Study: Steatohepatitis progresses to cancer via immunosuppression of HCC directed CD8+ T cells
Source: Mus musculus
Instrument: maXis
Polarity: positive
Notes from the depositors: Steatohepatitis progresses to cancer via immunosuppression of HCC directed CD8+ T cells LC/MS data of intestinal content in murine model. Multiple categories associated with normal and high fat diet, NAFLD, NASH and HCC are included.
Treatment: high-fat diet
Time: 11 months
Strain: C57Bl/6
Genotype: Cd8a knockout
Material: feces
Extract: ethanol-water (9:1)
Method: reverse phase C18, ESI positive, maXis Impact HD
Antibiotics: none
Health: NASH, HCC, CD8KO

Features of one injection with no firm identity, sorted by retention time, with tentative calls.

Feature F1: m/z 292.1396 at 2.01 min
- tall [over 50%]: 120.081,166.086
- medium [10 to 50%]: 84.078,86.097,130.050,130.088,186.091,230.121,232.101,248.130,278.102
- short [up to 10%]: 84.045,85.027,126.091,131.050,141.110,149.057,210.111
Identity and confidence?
Mass differences fit C6H10O5 to 130.088. Formula candidates: C12H22NO7+ 0.54. Assuming C12H22NO7+: peaks explained: 166.086 C9H12NO2+, 131.050 C9H7O+, 130.088 C6H12NO2+, 130.050 C5H8NO3+, 126.091 C7H12NO+, 120.081 C8H10N+, 86.097 C5H12N+, 84.045 C4H6NO+. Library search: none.

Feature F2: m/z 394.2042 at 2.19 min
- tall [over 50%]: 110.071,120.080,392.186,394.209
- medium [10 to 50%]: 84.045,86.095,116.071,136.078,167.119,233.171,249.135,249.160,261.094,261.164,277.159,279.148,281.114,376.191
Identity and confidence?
By mass alone: 116.071 C5H10NO2+, 84.045 C4H6NO+. Often a marker: 84.045 (glutamate or glutamine fragment); isomers are possible. No confident formula. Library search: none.

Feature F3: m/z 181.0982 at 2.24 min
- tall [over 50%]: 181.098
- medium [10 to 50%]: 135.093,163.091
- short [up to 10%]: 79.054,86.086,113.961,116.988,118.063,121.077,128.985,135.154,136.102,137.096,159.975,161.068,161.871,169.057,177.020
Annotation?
Ion formula probably C9H13N2O2+.

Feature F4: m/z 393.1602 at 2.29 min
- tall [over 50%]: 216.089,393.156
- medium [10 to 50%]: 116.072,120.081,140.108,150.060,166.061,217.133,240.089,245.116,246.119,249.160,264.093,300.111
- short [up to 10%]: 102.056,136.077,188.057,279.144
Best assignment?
By mass alone: 140.108 C8H14NO+, 120.081 C8H10N+, 116.072 C5H10NO2+, 102.056 C4H8NO2+. Often a marker: 120.081 (phenylalanine immonium); isomers are possible. Formula candidates: C18H25N4O4S+ 0.15. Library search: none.

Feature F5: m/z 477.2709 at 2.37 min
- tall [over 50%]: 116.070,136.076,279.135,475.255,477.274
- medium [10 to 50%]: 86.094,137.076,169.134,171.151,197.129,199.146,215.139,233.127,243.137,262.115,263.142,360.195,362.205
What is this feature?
C24H37N4O6+; most likely C24H36N4O6 as [M+H]+. No structure assigned.
Fragment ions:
- m/z 477.274 precursor
- m/z 360.195 C19H26N3O4+
- m/z 279.135 C14H19N2O4+
- m/z 243.137 C11H19N2O4+
- m/z 215.139 C10H19N2O3+
- m/z 199.146 C10H19N2O2+
- m/z 197.129 C10H17N2O2+
- m/z 171.151 C9H19N2O+
- m/z 169.134 C9H17N2O+
- m/z 136.076 C8H10NO+

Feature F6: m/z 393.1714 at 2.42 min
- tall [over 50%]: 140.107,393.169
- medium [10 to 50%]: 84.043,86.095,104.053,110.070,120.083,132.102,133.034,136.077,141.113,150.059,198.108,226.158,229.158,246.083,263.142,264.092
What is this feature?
No confident formula. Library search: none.

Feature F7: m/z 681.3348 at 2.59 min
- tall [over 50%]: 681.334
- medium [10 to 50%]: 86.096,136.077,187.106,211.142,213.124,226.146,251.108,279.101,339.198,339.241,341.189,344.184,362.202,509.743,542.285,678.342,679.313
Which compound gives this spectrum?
By mass alone: 86.096 C5H12N+. Often a marker: 86.096 (leucine or isoleucine immonium); isomers are possible. No confident formula. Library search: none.

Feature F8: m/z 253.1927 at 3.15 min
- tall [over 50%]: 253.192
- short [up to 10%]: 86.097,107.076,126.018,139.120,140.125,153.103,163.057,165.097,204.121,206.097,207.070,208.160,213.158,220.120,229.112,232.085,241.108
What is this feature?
By mass alone: 86.097 C5H12N+. Often a marker: 86.097 (leucine or isoleucine immonium); isomers are possible. No confident formula. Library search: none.
